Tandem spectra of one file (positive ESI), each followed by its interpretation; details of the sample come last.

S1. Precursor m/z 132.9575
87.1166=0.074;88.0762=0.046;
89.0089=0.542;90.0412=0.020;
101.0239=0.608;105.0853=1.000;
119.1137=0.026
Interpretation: Reads as inorganic or metal-containing ion. This scan alone may not settle the call. RT 642 s.

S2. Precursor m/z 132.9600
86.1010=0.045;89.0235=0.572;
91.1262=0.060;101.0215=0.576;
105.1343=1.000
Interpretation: Reads as inorganic or metal-containing ion. This scan alone may not settle the call. RT 652 s.

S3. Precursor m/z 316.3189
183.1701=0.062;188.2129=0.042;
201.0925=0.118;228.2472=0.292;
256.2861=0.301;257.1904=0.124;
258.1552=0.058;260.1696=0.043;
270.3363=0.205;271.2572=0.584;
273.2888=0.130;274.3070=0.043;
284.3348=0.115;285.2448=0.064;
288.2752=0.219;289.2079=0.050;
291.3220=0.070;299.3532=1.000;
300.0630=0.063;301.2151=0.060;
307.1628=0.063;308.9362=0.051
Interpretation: Best ion formula, uncertain: C19H42NO2+. This scan alone may not settle the call. Much of the strong signal is not assigned to this ion. RT 672 s.

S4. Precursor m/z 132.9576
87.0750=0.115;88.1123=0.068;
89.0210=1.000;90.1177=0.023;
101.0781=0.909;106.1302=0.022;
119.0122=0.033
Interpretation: Reads as inorganic or metal-containing ion. This scan alone may not settle the call. RT 679 s.

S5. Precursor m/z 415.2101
119.0869=1.000 = C9H11+;127.0177=0.059;
133.0630=0.111;151.1248=0.025;
171.1432=0.021;247.1528=0.070 = C12H23O5+ (C12H8O lost);
251.2490=0.023;259.1564=0.047 = C13H23O5+ (C11H8O lost);
277.1478=0.114;279.1797=0.049;
295.1939=0.355;301.2605=0.044;
302.2131=0.070;303.2796=0.026;
322.3258=0.030;339.3349=0.063;
340.3700=0.096;355.3141=0.026;
359.2683=0.058;383.2837=0.028;
387.1141=0.035;397.3466=0.103
Interpretation: Best ion formula, uncertain: C24H31O6+. This scan alone may not settle the call. RT 688 s.

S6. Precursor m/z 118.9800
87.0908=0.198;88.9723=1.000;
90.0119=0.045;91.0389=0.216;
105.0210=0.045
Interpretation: Reads as inorganic or metal-containing ion. This scan alone may not settle the call. RT 698 s.

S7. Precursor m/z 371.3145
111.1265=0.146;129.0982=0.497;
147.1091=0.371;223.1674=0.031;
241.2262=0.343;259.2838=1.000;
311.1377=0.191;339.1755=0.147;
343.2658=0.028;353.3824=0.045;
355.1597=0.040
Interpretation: Best ion formula, uncertain: C22H43O4+. This scan alone may not settle the call. Much of the strong signal is not assigned to this ion. RT 699 s.

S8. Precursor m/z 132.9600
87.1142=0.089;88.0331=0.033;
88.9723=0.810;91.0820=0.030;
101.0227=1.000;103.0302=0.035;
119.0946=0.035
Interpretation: Reads as inorganic or metal-containing ion. This scan alone may not settle the call. RT 701 s.

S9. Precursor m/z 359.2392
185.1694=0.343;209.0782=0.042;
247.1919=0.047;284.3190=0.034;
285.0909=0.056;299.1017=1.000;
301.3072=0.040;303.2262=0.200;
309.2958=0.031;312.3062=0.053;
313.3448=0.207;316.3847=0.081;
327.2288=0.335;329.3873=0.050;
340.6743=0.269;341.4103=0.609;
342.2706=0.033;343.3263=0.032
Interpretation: Reads as siloxane background ion. This scan alone may not settle the call. RT 705 s.

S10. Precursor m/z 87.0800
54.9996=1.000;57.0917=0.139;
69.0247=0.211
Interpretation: Best ion formula, uncertain: C5H11O+. This scan alone may not settle the call. Much of the strong signal is not assigned to this ion. RT 710 s.

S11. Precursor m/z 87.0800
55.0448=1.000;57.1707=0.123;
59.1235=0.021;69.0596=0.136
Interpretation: Best ion formula, uncertain: C5H11O+. This scan alone may not settle the call. Much of the strong signal is not assigned to this ion. RT 717 s.

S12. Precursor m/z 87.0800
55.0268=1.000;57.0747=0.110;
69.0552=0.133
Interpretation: Best ion formula, uncertain: C5H11O+. This scan alone may not settle the call. Much of the strong signal is not assigned to this ion. RT 718 s.

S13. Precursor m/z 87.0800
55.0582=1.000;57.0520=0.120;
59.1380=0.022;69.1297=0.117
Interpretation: Composition C5H11O+; not identified further. This scan alone may not settle the call. Much of the strong signal is not assigned to this ion. RT 719 s.

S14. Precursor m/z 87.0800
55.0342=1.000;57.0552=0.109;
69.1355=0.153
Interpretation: Composition C5H11O+; not identified further. This scan alone may not settle the call. Much of the strong signal is not assigned to this ion. RT 720 s.

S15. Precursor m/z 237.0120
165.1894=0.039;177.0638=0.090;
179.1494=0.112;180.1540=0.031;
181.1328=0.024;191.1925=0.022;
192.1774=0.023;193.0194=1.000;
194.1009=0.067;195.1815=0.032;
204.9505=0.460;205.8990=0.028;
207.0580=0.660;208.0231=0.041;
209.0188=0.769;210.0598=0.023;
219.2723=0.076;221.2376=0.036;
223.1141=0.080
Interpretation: Reads as inorganic or metal-containing ion. This scan alone may not settle the call. RT 721 s.

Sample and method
Organism: Homo sapiens
MS platform: LTQ Orbitrap Velos (Thermo Scientific)
This injection: material: maternal plasma
Data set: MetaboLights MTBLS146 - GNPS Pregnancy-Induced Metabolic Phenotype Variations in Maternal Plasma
Keywords: Homo sapiens
MassIVE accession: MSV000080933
